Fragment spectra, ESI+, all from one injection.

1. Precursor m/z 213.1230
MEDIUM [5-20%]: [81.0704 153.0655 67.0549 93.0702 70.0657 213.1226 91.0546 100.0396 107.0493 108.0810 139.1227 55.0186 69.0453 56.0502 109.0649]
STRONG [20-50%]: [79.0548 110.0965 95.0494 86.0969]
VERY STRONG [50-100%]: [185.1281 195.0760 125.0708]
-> Ion C10H17N2O3+, likely [M+H]+ of C10H16N2O3; structure open. Observed at 27 s.
Annotated peaks: 55.0186: C3H3O+; 56.0502: C3H6N+; 67.0549: C5H7+; 69.0453: C3H5N2+; 70.0657: C4H8N+; 79.0548: C6H7+; 81.0704: C6H9+; 86.0969: C5H12N+; 91.0546: C7H7+; 93.0702: C7H9+; 95.0494: C6H7O+; 100.0396: C4H6NO2+; 107.0493: C7H7O+; 108.0810: C7H10N+; 109.0649: C7H9O+; 110.0965: C7H12N+; 125.0708: C6H9N2O+; 139.1227: C8H15N2+; 153.0655: C7H9N2O2+; 185.1281: C9H17N2O2+; 213.1226: precursor

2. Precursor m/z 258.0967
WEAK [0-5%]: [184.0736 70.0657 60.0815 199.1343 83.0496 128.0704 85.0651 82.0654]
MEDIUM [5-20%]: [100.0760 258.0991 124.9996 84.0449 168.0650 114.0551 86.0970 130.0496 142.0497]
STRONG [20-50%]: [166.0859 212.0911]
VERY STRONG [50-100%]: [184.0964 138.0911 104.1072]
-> Ion C11H16NO6+, likely [M+H]+ of C11H15NO6; structure open. Class: Carboxylic acids and derivatives. Observed at 28 s.
Annotated peaks: 84.0449: C4H6NO+; 86.0970: C5H12N+; 100.0760: C5H10NO+; 114.0551: C5H8NO2+; 130.0496: C5H8NO3+; 138.0911: C8H12NO+; 142.0497: C6H8NO3+; 166.0859: C9H12NO2+; 168.0650: C8H10NO3+; 184.0964: C9H14NO3+; 258.0991: precursor
Candidates for C11H15NO6 [M+H]+, with the chance of each: 2-(3,4-dimethyl-2,5-dioxopyrrolidin-1-yl)pentanedioic acid, CC1C(=O)N(C(CCC(=O)O)C(=O)O)C(=O)C1C, p=0.12; 2-(4-methyl-2,6-dioxopiperidin-1-yl)pentanedioic acid, CC1CC(=O)N(C(CCC(=O)O)C(=O)O)C(=O)C1, p=0.10; O=C(O)C(=O)CCCCN1C(=O)CCC1C(=O)O (in silico), p=0.06; none of these, p=0.72

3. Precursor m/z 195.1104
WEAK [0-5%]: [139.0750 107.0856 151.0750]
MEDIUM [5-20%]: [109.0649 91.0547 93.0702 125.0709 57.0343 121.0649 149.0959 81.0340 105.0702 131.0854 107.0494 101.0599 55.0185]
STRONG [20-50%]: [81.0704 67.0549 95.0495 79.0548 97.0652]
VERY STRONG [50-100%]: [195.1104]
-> [M+Na]+ of C8H16N2O2, probably N-(4-acetamidobutyl)acetamide, CC(=O)NCCCCNC(C)=O. Class: Carboxylic acids and derivatives. This ion alone may not settle the call. Observed at 28 s.
Annotated peaks: 55.0185: C3H3O+; 57.0343: C3H5O+; 67.0549: C5H7+; 79.0548: C6H7+; 81.0340: C5H5O+; 81.0704: C6H9+; 91.0547: C7H7+; 93.0702: C7H9+; 95.0495: C6H7O+; 97.0652: C6H9O+; 101.0599: C5H9O2+; 105.0702: C8H9+; 107.0494: C7H7O+; 107.0856: C8H11+; 109.0649: C7H9O+; 121.0649: C8H9O+; 125.0709: C6H9N2O+; 139.0750: C8H11O2+; 195.1104: precursor

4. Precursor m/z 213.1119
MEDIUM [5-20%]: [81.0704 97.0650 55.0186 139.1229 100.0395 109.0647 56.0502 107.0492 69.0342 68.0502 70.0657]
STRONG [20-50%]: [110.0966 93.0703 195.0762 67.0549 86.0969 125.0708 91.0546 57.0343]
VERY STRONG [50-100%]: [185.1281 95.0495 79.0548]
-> Neutral losses: C5H8O4 to 81.0704, C6H10O4 to 67.0549. By mass alone: 139.1229 C8H15N2+, 110.0966 C7H12N+, 107.0492 C7H7O+, 97.0650 C6H9O+, 95.0495 C6H7O+, 93.0703 C7H9+, 91.0546 C7H7+, 81.0704 C6H9+, 79.0548 C6H7+, 70.0657 C4H8N+, 69.0342 C4H5O+, 68.0502 C4H6N+, 67.0549 C5H7+, 57.0343 C3H5O+, 56.0502 C3H6N+, 55.0186 C3H3O+. Observed at 29 s.

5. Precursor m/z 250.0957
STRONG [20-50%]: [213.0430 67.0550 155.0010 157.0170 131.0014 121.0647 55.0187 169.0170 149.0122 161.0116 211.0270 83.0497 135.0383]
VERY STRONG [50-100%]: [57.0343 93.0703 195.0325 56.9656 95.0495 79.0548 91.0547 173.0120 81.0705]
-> By mass alone: 95.0495 C6H7O+, 93.0703 C7H9+, 91.0547 C7H7+, 83.0497 C5H7O+, 81.0705 C6H9+, 79.0548 C6H7+, 67.0550 C5H7+, 57.0343 C3H5O+, 55.0187 C3H3O+. Observed at 29 s.

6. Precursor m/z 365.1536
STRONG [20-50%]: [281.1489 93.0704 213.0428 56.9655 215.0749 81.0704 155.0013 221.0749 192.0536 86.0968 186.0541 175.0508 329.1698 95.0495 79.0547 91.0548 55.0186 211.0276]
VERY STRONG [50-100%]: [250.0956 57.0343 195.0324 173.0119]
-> Reads as metal adduct ion. Observed at 29 s.

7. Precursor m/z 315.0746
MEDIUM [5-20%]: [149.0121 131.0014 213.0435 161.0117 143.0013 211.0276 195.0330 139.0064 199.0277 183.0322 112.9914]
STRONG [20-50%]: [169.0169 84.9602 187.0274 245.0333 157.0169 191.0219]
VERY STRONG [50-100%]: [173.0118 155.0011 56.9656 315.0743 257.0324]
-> Reads as calcium adduct ion (CaC12H19O7+). Observed at 30 s.

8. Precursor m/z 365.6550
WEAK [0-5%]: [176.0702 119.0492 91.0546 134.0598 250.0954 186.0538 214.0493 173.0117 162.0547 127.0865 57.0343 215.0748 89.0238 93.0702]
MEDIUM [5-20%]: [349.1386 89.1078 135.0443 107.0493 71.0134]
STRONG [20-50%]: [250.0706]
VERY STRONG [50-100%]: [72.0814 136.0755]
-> By mass alone: 107.0493 C7H7O+, 89.1078 C4H13N2+, 72.0814 C4H10N+, 71.0134 C3H3O2+. Observed at 31 s.

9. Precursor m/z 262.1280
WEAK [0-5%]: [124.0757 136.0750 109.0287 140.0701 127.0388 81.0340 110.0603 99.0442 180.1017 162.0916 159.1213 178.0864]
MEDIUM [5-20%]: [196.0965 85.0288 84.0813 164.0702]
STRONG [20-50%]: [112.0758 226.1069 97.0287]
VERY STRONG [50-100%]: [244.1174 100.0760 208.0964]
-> Ion C11H20NO6+, likely [M+H]+ of C11H19NO6; structure open. Class: Organooxygen compounds. Observed at 31 s.
Annotated peaks: 84.0813: C5H10N+; 85.0288: C4H5O2+; 97.0287: C5H5O2+; 100.0760: C5H10NO+; 112.0758: C6H10NO+; 124.0757: C7H10NO+; 164.0702: C9H10NO2+; 196.0965: C10H14NO3+; 208.0964: C11H14NO3+
Candidates for C11H19NO6 [M+H]+, with the chance of each: O=C1CCCCN1CC1(O)OC(CO)C(O)C1O (in silico), p=0.12; CC1CCC(=O)N1CC1(O)OCC(O)C(O)C1O, p=0.07; O=C1CCCCN1CC1(O)OCC(O)C(O)C1O (in silico), p=0.05; O=C1CCCCN1C1OC(CO)C(O)C(O)C1O, p=0.05; none of these, p=0.71

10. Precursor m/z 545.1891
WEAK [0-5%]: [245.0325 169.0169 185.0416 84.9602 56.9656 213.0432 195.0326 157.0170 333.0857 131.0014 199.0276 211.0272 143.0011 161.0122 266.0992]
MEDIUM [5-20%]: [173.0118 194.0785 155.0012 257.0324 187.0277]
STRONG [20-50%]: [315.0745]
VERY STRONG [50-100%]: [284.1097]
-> Candidate ion formulas, none certain: C21H37O14S+ 0.48. Observed at 31 s.

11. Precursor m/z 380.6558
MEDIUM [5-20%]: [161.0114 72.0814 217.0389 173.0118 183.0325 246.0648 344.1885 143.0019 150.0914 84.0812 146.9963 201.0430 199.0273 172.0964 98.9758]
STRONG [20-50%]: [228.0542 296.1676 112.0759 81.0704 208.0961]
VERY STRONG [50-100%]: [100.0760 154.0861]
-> By mass alone: 150.0914 C9H12NO+, 112.0759 C6H10NO+, 100.0760 C5H10NO+, 84.0812 C5H10N+, 81.0704 C6H9+, 72.0814 C4H10N+. Observed at 33 s.

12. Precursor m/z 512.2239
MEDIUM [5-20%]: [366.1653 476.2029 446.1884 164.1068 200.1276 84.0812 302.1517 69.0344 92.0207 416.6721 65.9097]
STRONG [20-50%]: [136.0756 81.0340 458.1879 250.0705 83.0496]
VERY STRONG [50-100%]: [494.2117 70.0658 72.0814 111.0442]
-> Neutral losses: 2 H2O to 476.2029. By mass alone: 111.0442 C6H7O2+, 84.0812 C5H10N+, 83.0496 C5H7O+, 81.0340 C5H5O+, 72.0814 C4H10N+, 70.0658 C4H8N+. Observed at 34 s.

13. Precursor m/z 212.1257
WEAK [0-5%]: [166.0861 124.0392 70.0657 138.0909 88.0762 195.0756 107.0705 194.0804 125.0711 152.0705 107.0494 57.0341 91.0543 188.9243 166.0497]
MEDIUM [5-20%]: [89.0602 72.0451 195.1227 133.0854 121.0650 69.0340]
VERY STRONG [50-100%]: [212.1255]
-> Ion C9H19NNaO3+, likely [M+Na]+ of C9H19NO3; structure open. This ion alone may not settle the call. Observed at 34 s.
Annotated peaks: 57.0341: C3H5O+; 69.0340: C4H5O+; 70.0657: C4H8N+; 72.0451: C3H6NO+; 88.0762: C4H10NO+; 89.0602: C4H9O2+; 91.0543: C7H7+; 107.0494: C7H7O+; 107.0705: C4H11O3+; 121.0650: C8H9O+; 133.0854: C6H13O3+; 138.0909: C8H12NO+; 212.1255: precursor

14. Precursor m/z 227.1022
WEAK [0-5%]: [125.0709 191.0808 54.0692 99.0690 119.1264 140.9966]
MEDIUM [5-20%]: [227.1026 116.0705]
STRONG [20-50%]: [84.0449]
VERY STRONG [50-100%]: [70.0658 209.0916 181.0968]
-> Tentatively Cyclo(Pro-Glu), O=C(O)CCC1NC(=O)C2CCCN2C1=O or a related isomer (C10H14N2O4, [M+H]+). Class: Carboxylic acids and derivatives. Observed at 35 s.
Annotated peaks: 70.0658: C4H8N+; 84.0449: C4H6NO+; 116.0705: C5H10NO2+; 181.0968: C9H13N2O2+; 209.0916: C10H13N2O3+; 227.1026: precursor
Candidates for C10H14N2O4 [M+H]+, with the chance of each: Cyclo(Pro-Glu), O=C(O)CCC1NC(=O)C2CCCN2C1=O, p=0.59; PyroGlu-Pro, O=C1CCC(C(=O)N2CCCC2C(=O)O)N1, p=0.04; O=C(O)C1CCC(=O)N1C(=O)C1CCCN1, p=0.03; none of these, p=0.34

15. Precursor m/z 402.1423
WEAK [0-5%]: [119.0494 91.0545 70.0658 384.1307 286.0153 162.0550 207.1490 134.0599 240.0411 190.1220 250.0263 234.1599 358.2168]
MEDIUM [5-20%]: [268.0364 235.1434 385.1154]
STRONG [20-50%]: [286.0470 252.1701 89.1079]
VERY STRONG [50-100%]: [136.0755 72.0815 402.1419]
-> Ion formula probably C18H25KN3O5+. Observed at 35 s.
Annotated peaks: 72.0815: C4H10N+; 89.1079: C4H13N2+; 119.0494: C8H7O+; 136.0755: C8H10NO+; 385.1154: C18H22KN2O5+; 402.1419: precursor

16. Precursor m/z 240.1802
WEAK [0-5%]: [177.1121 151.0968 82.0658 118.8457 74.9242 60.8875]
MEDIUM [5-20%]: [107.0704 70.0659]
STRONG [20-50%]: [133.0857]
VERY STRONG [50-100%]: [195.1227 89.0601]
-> [M+NH4]+ of C10H22O5, probably 3,6,9,12-Tetraoxatetradecan-1-ol, CCOCCOCCOCCOCCO. Class: Organooxygen compounds. Observed at 35 s.
Annotated peaks: 89.0601: C4H9O2+; 107.0704: C4H11O3+ from *OCCOCCO; 151.0968: C6H15O4+ from *OCCOCCOCCO; 177.1121: C8H17O4+; 195.1227: C8H19O5+
Candidates for C10H22O5 [M+NH4]+, with the chance of each: 3,6,9,12-Tetraoxatetradecan-1-ol, CCOCCOCCOCCOCCO, p=0.72; none of these, p=0.28

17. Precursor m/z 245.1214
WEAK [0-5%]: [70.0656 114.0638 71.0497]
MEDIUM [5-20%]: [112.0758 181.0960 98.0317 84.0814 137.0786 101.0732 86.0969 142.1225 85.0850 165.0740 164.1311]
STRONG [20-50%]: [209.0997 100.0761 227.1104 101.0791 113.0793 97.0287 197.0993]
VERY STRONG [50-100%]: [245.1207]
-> Neutral losses: C5H8O4 to 113.0793. By mass alone: 97.0287 C5H5O2+, 71.0497 C4H7O+. Observed at 36 s.

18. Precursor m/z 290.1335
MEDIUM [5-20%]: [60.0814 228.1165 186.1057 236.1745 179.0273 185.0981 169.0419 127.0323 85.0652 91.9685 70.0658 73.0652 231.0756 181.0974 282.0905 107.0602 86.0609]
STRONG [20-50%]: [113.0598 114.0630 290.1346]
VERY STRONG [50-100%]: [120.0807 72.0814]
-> By mass alone: 120.0807 C8H10N+, 113.0598 C6H9O2+, 107.0602 C6H7N2+, 86.0609 C4H8NO+, 85.0652 C5H9O+, 73.0652 C4H9O+, 72.0814 C4H10N+, 70.0658 C4H8N+, 60.0814 C3H10N+. Observed at 36 s.

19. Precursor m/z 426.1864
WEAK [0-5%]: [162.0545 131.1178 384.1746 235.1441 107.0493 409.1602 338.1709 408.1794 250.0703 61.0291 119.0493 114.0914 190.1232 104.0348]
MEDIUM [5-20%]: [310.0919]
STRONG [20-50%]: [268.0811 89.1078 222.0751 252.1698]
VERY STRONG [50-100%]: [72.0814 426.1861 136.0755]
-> By mass alone: 89.1078 C4H13N2+, 72.0814 C4H10N+. Observed at 36 s.

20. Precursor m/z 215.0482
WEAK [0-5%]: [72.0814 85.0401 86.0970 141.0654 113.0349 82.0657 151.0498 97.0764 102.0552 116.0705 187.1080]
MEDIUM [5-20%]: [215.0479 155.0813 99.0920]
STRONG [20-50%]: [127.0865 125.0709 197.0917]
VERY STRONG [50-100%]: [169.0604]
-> Ion formula probably C8H11N2O3S+. Observed at 37 s.
Annotated peaks: 85.0401: C3H5N2O+; 99.0920: C5H11N2+; 125.0709: C6H9N2O+; 127.0865: C6H11N2O+; 155.0813: C7H11N2O2+; 169.0604: C7H9N2O3+; 215.0479: precursor

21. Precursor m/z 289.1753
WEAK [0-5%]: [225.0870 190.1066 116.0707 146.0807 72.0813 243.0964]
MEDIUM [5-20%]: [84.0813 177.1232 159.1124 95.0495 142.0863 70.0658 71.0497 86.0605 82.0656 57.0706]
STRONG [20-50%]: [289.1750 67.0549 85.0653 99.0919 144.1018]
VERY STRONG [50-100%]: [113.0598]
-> Ion C13H25N2O5+, likely [M+H]+ of C13H24N2O5; structure open. Observed at 37 s.
Annotated peaks: 57.0706: C4H9+; 67.0549: C5H7+; 70.0658: C4H8N+; 71.0497: C4H7O+; 82.0656: C5H8N+; 84.0813: C5H10N+; 85.0653: C5H9O+; 86.0605: C4H8NO+; 95.0495: C6H7O+; 99.0919: C5H11N2+; 113.0598: C6H9O2+; 116.0707: C5H10NO2+; 142.0863: C7H12NO2+; 144.1018: C7H14NO2+; 159.1124: C7H15N2O2+; 177.1232: C7H17N2O3+; 289.1750: precursor
Candidates for C13H24N2O5 [M+H]+, with the chance of each: CNC(CCCN(O)C(=O)C=C(C)CCO)C(=O)OC (in silico), p=0.22; none of these, p=0.78

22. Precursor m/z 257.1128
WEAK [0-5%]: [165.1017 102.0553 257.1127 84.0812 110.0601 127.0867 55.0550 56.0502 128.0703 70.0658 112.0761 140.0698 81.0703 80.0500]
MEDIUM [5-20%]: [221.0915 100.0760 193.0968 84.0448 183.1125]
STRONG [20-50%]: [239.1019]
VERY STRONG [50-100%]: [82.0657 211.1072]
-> Ion C11H17N2O5+, likely [M+H]+ of C11H16N2O5; structure open. Observed at 38 s.

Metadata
Sample origin: Solanum tuberosum
Instrument: Orbitrap
Material: tuber skin (periderm)
Extract: methanol with 1% acetic acid
MassIVE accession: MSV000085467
